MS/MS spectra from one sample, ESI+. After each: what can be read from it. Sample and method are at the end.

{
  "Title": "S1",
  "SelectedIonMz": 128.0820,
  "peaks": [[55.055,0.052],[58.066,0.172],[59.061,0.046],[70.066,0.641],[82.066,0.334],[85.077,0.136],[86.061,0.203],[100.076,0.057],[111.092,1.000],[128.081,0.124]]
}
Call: Ion formula probably C5H10N3O+. It comes off at 540 s.

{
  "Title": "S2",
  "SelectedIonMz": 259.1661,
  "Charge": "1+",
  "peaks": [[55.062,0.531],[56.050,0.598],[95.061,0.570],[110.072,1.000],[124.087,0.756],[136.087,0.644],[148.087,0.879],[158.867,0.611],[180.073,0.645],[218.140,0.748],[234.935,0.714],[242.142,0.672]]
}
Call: Ion formula probably C13H19N6+. Confidence 0.61. It comes off at 642 s.
Peaks:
- 218.140 C11H16N5+ loss of C2H3N
- 148.087 C8H10N3+ loss of C5H9N3
- 136.087 C7H10N3+ loss of C6H9N3
- 124.087 C6H10N3+ loss of C7H9N3
- 110.072 C5H8N3+ loss of C8H11N3
- 95.061 C5H7N2+ loss of C8H12N4
- 56.050 C3H6N+

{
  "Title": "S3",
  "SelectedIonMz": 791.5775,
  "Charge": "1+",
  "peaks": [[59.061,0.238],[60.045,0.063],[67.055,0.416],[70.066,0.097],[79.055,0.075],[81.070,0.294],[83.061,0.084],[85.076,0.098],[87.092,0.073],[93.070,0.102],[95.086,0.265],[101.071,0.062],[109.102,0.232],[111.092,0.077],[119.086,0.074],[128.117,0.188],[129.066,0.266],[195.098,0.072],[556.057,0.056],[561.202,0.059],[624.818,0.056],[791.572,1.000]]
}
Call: Fragments with one fitting formula: 129.066 C5H9N2O2+, 128.117 C6H14N3+, 119.086 C9H11+, 111.092 C6H11N2+, 109.102 C8H13+, 101.071 C4H9N2O+, 95.086 C7H11+, 93.070 C7H9+, 87.092 C4H11N2+, 85.076 C4H9N2+, 83.061 C4H7N2+, 81.070 C6H9+, 79.055 C6H7+, 70.066 C4H8N+, 67.055 C5H7+, 60.045 C2H6NO+, 59.061 C2H7N2+. No formula scored well. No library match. It comes off at 676 s.

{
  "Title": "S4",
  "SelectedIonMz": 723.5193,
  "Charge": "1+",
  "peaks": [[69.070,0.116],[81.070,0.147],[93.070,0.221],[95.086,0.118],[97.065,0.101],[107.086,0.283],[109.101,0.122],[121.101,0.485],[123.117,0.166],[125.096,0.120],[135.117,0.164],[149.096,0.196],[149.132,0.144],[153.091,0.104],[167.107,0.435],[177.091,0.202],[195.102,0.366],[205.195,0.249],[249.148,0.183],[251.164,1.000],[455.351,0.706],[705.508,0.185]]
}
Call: Precursor loses H2O to 705.508. Tentative formulas, best first: C38H76O10P+ (score 0.54, explains 100%); C45H71O7+ (score 0.44, explains 100%). If right, neutral C38H75O10P, [M+H]+. Under C38H76O10P+: main product ions: 705.508 C38H74O9P+, 455.351 C23H52O6P+, 251.164 C15H23O3+, 249.148 C15H21O3+, 205.195 C15H25+, 195.102 C11H15O3+, 177.091 C11H13O2+, 167.107 C10H15O2+, 153.091 C9H13O2+, 149.132 C11H17+, 149.096 C10H13O+, 135.117 C10H15+, 125.096 C8H13O+, 123.117 C9H15+, 121.101 C9H13+, 109.101 C8H13+, 107.086 C8H11+, 97.065 C6H9O+, 95.086 C7H11+, 93.070 C7H9+, 81.070 C6H9+, 69.070 C5H9+. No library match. It comes off at 541 s.

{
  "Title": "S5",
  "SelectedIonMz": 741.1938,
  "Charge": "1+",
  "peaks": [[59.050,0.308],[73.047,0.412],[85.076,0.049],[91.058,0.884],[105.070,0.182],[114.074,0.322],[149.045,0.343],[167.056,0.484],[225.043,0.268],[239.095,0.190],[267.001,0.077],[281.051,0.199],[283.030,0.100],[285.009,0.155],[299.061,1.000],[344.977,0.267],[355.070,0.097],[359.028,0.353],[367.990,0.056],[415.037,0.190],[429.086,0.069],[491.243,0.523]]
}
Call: Fragments with one fitting formula: 105.070 C8H9+, 59.050 C3H7O+. No formula scored well. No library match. It comes off at 593 s.

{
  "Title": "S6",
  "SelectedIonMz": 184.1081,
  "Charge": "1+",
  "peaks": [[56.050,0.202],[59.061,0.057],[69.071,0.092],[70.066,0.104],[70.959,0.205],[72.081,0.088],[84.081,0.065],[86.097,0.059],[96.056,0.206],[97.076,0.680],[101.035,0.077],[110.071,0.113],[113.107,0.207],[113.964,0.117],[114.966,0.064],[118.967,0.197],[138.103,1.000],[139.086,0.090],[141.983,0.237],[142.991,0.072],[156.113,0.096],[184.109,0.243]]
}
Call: Likely formula C8H13N3O2 ([M+H]+, ion C8H14N3O2+). Class: Carboxylic acids and derivatives. Confidence 0.80. It comes off at 654 s.
Peaks:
- 184.109 C8H14N3O2+ (precursor)
- 156.113 C7H14N3O+ loss of CO
- 139.086 C7H11N2O+ loss of CH3NO
- 138.103 C7H12N3+ loss of CH2O2
- 113.107 C6H13N2+ loss of C2HNO2
- 110.071 C5H8N3+ loss of C3H6O2
- 101.035 C3H5N2O2+ loss of C5H9N
- 97.076 C5H9N2+ loss of C3H5NO2
- 96.056 C4H6N3+ loss of C4H8O2
- 86.097 C5H12N+ loss of C3H2N2O2
- 84.081 C5H10N+ loss of C3H4N2O2
- 72.081 C4H10N+ loss of C4H4N2O2
- 70.066 C4H8N+ loss of C4H6N2O2
- 69.071 C5H9+ loss of C3H5N3O2
- 59.061 C2H7N2+ loss of C6H7NO2
- 56.050 C3H6N+ loss of C5H8N2O2

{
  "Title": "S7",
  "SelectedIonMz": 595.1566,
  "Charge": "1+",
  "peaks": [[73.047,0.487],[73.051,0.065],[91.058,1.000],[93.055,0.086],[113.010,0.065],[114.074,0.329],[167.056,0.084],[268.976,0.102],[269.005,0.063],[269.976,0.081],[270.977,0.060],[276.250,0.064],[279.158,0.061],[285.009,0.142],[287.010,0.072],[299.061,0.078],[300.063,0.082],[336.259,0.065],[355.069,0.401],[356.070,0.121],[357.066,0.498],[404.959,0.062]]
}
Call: Likely siloxane background ion. Confidence 0.95. It comes off at 655 s.

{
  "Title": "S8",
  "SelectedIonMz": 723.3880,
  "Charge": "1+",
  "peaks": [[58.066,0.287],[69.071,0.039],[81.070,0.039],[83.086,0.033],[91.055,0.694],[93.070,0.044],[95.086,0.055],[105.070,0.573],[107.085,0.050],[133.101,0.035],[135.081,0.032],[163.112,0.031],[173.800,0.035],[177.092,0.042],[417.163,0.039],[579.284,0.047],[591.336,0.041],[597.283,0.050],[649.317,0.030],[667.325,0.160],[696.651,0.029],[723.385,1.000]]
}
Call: Precursor loses C4H8 to 667.325. Fragments with one fitting formula: 133.101 C10H13+, 107.085 C8H11+, 105.070 C8H9+, 95.086 C7H11+, 93.070 C7H9+, 91.055 C7H7+, 81.070 C6H9+, 69.071 C5H9+, 58.066 C3H8N+. No formula scored well. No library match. It comes off at 576 s.

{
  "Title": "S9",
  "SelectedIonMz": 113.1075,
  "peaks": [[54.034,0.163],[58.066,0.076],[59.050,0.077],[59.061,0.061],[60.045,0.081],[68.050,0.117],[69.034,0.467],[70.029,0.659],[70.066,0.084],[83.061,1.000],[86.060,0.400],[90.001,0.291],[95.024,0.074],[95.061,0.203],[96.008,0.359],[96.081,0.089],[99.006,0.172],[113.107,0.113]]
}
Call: Likely formula C6H12N2 ([M+H]+, ion C6H13N2+). It comes off at 540 s.

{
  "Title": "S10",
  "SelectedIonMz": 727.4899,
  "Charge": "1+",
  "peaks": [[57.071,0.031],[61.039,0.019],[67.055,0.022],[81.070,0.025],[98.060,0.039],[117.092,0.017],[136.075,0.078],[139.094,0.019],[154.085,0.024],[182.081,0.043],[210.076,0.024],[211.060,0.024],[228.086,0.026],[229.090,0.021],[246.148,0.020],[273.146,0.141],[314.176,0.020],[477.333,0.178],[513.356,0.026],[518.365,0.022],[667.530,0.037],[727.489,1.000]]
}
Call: Fragments with one fitting formula: 117.092 C6H13O2+, 81.070 C6H9+, 67.055 C5H7+, 57.071 C4H9+. No formula scored well. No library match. It comes off at 605 s.

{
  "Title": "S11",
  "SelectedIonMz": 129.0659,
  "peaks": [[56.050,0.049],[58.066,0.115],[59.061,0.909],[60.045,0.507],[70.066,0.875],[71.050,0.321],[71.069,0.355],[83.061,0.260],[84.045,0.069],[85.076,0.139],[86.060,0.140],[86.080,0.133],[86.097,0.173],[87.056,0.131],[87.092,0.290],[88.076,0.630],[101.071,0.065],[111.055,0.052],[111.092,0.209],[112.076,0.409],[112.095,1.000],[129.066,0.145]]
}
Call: Ion formula C5H9N2O2+; adduct and structure open. Confidence 0.99. It comes off at 583 s.
Peaks:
- 129.066 C5H9N2O2+ (precursor)
- 111.055 C5H7N2O+ loss of H2O
- 101.071 C4H9N2O+ loss of CO
- 87.056 C3H7N2O+ loss of C2H2O
- 86.060 C4H8NO+ loss of HNCO
- 85.076 C4H9N2+ loss of CO2
- 84.045 C4H6NO+ loss of CH3NO
- 83.061 C4H7N2+ loss of CH2O2
- 71.050 C4H7O+ loss of CH2N2O
- 70.066 C4H8N+ loss of CHNO2
- 60.045 C2H6NO+ loss of C3H3NO
- 59.061 C2H7N2+ loss of C3H2O2
- 58.066 C3H8N+ loss of C2HNO2
- 56.050 C3H6N+ loss of C2H3NO2

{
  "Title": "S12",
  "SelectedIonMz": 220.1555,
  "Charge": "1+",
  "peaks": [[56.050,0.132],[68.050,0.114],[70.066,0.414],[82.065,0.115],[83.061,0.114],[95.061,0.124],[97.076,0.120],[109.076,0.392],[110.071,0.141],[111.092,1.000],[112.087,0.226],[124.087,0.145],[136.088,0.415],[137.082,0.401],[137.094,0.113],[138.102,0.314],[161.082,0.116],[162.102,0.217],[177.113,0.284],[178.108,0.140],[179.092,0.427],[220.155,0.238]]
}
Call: Precursor loses C3H6 to 178.108, C3H9N to 161.082. Fragments with one fitting formula: 162.102 C9H12N3+, 138.102 C7H12N3+, 111.092 C6H11N2+, 109.076 C6H9N2+, 97.076 C5H9N2+, 95.061 C5H7N2+, 83.061 C4H7N2+, 70.066 C4H8N+, 56.050 C3H6N+. No formula scored well. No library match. It comes off at 578 s.

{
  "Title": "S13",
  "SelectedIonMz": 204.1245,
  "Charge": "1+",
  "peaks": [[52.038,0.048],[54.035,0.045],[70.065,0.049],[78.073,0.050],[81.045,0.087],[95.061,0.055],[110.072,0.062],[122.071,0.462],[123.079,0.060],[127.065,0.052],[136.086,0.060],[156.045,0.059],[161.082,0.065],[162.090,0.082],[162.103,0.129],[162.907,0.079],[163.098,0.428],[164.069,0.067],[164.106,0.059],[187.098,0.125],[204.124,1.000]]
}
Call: Ion formula C10H14N5+; adduct and structure open. A better scan would help confirm this. Confidence 0.97. It comes off at 574 s.
Peaks:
- 204.124 C10H14N5+ (precursor)
- 187.098 C10H11N4+ loss of NH3
- 164.106 C8H12N4+•
- 163.098 C8H11N4+ loss of C2H3N
- 162.103 C9H12N3+ loss of CH2N2
- 162.090 C8H10N4+•
- 161.082 C8H9N4+ loss of C2H5N
- 136.086 C7H10N3+ loss of C3H4N2
- 123.079 C6H9N3+•
- 122.071 C6H8N3+ loss of C4H6N2
- 110.072 C5H8N3+ loss of C5H6N2
- 95.061 C5H7N2+ loss of C5H7N3
- 81.045 C4H5N2+ loss of C6H9N3
- 70.065 C4H8N+ loss of C6H6N4
- 54.035 C3H4N+ loss of C7H10N4

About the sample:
MS platform: Q Exactive Plus
Study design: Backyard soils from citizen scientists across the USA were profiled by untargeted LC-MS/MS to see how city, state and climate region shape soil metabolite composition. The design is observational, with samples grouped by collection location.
Run details: state: CA; setting: city: Ladera Ranch; material: backyard soil; extract: methanol/dichloromethane/ethyl acetate/acetonitrile 1:1:1:1; method: C18 reverse phase, positive mode, Q Exactive Plus
Title: Universtiy of Oklahoma USA soils 2019
